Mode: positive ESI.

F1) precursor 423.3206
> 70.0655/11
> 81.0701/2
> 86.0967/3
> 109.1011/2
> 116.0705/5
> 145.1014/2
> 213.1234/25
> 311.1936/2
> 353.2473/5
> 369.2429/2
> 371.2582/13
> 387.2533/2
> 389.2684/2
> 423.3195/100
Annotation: Best ion formula, uncertain: C24H43N2O4+. This ion alone may not settle the call. Confidence 0.56. It comes off at 216 s.
Assigned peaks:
70.0655: C4H8N+
81.0701: C6H9+
86.0967: C5H12N+
109.1011: C8H13+
116.0705: C5H10NO2+
145.1014: C11H13+
213.1234: C10H17N2O3+
423.3195: C24H43N2O4+ precursor

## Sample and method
Organism or sample type: Mus musculus
Mass spectrometer: Q Exactive
Study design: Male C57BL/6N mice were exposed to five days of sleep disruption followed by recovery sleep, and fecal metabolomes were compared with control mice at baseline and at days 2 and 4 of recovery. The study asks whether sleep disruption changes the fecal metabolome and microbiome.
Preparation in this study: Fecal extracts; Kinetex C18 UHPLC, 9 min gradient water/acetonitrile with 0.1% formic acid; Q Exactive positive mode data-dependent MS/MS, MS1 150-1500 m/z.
Material: feces
Method: C18 UHPLC, Q Exactive, positive mode
Strain: C57BL/6N
Dataset: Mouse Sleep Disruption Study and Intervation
Keywords: Sleep Disruption
